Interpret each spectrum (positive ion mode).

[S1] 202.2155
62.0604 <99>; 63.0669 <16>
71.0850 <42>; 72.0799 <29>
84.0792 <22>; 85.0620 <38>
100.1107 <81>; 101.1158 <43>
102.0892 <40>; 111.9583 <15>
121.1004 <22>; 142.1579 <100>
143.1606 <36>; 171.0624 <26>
Tentative composition C12H28NO+. Elutes at 796 s.

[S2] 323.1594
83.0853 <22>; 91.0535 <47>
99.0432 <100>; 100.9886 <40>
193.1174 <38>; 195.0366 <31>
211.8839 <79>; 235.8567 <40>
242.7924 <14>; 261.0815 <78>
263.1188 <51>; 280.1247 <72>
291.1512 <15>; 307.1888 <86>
Formula: undetermined. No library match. Elutes at 798 s.

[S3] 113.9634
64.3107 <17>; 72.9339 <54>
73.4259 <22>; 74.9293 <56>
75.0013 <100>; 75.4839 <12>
Reads as inorganic or metal-containing ion. Estimated probability 0.80. Elutes at 799 s.

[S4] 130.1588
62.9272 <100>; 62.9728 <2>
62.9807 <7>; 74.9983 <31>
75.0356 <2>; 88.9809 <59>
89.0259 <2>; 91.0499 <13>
Tentative composition C8H20N+. Some main peaks are unassigned, so the spectrum may be mixed. Elutes at 801 s.

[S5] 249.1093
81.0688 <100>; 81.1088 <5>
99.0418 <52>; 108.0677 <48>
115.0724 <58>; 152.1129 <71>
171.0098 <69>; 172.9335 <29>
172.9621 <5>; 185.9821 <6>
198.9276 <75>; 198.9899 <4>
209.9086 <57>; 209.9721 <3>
Tentative composition C12H18NaO4+. Some main peaks are unassigned, so the spectrum may be mixed. Elutes at 801 s.

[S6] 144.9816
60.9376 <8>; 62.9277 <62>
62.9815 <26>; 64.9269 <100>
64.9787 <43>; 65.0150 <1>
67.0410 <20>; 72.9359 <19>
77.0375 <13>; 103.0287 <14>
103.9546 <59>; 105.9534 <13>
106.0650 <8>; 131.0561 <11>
Reads as inorganic or metal-containing ion. Estimated probability 0.80. Elutes at 803 s.

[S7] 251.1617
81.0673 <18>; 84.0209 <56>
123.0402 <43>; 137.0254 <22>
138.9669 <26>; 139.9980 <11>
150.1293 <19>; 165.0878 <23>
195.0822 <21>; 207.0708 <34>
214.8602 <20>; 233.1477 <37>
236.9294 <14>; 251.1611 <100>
Tentative composition C13H24NaO3+. This scan alone may not settle the call. Elutes at 806 s.

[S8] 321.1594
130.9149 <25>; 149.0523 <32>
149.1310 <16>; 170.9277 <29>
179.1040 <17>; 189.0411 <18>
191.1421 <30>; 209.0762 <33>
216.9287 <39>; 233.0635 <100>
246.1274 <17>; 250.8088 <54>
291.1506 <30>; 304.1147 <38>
Losses from the precursor: C2H5NO2 to 246.1274. Formula: undetermined. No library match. Elutes at 806 s.

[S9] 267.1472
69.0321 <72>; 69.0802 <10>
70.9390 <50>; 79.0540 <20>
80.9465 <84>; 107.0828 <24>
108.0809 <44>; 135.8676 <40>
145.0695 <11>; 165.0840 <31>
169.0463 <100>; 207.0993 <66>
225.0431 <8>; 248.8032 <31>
Formula: undetermined. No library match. Elutes at 809 s.

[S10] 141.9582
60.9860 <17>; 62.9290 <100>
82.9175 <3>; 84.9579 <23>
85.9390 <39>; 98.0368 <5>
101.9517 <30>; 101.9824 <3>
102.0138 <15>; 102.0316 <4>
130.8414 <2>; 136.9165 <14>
Reads as inorganic or metal-containing ion. Estimated probability 0.65. Elutes at 811 s.

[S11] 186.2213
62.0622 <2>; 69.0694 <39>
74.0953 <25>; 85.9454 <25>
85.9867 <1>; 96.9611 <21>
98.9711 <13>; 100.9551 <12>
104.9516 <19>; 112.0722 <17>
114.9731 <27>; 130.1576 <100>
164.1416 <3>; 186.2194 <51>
Losses from the precursor: C4H8 to 130.1576. Tentative formulas, best first: C12H28N+ 0.63. If right, neutral C12H27N, [M+H]+. If C12H28N+: assigned ions: 130.1576 C8H20N+, 74.0953 C4H12N+, 69.0694 C5H9+. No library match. Elutes at 812 s.

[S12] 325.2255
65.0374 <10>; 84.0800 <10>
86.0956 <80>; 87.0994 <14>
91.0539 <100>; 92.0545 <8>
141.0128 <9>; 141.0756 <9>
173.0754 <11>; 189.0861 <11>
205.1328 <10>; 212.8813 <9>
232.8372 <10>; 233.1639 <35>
Tentative formulas, best first: C21H29N2O+ 0.11. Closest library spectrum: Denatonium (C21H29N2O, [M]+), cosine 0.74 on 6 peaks; too weak to name it. Elutes at 812 s.

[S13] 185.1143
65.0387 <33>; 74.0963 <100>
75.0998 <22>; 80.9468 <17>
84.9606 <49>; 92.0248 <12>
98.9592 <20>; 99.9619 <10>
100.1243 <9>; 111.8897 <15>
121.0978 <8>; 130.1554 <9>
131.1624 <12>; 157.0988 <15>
Formula: undetermined. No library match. Elutes at 814 s.

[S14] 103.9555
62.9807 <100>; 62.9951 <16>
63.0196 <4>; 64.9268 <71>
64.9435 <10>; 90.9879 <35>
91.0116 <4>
Reads as inorganic or metal-containing ion. Estimated probability 0.65. Elutes at 814 s.

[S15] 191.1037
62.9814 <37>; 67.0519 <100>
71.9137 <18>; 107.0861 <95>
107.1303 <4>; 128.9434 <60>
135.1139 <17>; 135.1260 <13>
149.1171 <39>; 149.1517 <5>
Ion C10H16NaO2+, likely [M+Na]+ of C10H16O2; structure open. Estimated probability 0.74. Elutes at 815 s.
Peaks: m/z 107.0861 C8H11+ (loss of C2H5NaO2)

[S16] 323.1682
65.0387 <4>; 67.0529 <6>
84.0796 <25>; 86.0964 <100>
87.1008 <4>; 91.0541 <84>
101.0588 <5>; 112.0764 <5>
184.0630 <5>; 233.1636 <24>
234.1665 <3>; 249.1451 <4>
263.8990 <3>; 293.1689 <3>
Formula: undetermined. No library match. Elutes at 817 s.

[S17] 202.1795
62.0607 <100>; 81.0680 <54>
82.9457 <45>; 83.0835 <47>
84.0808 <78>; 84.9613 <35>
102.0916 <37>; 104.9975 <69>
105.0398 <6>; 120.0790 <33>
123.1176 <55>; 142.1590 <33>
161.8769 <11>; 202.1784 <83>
Ion C11H24NO2+, likely [M+H]+ of C11H23NO2; structure open. Elutes at 817 s.

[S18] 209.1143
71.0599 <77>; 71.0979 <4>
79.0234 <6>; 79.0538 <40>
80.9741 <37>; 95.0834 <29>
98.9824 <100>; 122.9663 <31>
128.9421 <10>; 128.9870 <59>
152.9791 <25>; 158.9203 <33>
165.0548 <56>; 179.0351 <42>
Tentative composition C10H18NaO3+. Another ion of the same compound would help confirm this. Some main peaks are unassigned, so the spectrum may be mixed. Elutes at 818 s.

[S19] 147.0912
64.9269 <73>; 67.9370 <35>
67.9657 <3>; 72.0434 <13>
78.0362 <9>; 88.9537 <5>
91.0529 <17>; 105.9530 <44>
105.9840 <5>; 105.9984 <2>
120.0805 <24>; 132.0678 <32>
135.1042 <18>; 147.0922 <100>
Tentative composition C9H11N2+. This scan alone may not settle the call. Some main peaks are unassigned, so the spectrum may be mixed. Elutes at 819 s.

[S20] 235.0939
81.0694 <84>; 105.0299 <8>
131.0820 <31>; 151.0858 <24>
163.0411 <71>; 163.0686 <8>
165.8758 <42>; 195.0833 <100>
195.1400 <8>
Composition C11H16NaO4+; not identified further. Another ion of the same compound would help confirm this. Some main peaks are unassigned, so the spectrum may be mixed. Elutes at 825 s.

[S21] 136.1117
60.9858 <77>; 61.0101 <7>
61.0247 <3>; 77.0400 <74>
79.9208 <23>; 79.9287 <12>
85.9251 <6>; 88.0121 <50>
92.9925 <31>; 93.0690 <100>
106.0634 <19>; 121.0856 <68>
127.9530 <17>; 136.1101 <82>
Composition C9H14N+; not identified further. Some main peaks are unassigned, so the spectrum may be mixed. Elutes at 825 s.

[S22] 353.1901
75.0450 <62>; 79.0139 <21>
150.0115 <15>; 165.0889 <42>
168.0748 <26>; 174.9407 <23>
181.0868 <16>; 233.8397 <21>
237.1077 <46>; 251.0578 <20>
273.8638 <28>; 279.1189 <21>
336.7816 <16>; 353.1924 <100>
Formula: undetermined. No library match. Elutes at 826 s.

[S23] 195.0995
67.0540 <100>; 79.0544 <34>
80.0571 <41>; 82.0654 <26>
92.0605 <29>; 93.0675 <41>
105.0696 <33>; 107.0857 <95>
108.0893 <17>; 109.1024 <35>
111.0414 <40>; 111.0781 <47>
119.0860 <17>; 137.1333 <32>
Formula: undetermined. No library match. Elutes at 828 s.

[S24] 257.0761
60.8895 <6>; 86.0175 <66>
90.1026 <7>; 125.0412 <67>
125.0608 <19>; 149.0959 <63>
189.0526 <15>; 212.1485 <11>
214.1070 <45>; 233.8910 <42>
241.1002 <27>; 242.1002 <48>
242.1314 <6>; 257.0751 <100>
Formula: undetermined. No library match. Elutes at 828 s.

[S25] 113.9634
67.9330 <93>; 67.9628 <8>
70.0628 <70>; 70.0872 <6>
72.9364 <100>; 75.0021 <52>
Reads as inorganic or metal-containing ion. This scan alone may not settle the call. Estimated probability 0.73. Elutes at 828 s.

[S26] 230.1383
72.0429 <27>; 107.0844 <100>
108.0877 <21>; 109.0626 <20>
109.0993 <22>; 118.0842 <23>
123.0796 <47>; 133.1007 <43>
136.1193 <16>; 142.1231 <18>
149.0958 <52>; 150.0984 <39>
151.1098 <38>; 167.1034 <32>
Composition C11H20NO4+; not identified further. Elutes at 831 s.

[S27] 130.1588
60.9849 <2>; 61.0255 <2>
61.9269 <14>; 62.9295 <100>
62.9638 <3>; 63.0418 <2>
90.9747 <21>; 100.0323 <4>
Tentative composition C8H20N+. Some main peaks are unassigned, so the spectrum may be mixed. Elutes at 831 s.

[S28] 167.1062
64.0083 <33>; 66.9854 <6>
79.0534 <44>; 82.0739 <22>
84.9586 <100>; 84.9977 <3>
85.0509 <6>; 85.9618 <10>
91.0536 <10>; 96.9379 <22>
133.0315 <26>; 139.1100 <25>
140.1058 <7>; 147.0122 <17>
Tentative composition C10H15O2+. This scan alone may not settle the call. Some main peaks are unassigned, so the spectrum may be mixed. Elutes at 831 s.

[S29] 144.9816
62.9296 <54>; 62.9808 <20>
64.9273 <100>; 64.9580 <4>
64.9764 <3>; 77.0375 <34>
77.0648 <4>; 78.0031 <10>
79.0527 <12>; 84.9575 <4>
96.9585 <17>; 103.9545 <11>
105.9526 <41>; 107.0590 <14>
Reads as inorganic or metal-containing ion. Estimated probability 0.80. Elutes at 833 s.

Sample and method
Species: Homo sapiens
MS platform: 6540 Q-TOF LC/MS
Material: MAIT cells (CD161+ TCR Va7.2+), intracellular extract
Treatment: anti-CD3/CD28 antibodies
Time: 16 h
Project: Metabolomics Workbench ST001653 - GNPS Mucosal-Associated-Invariant-T (MAIT) cells stimulated with IL-12/IL-12, anti-CD3/CD28 or both for 16 hours
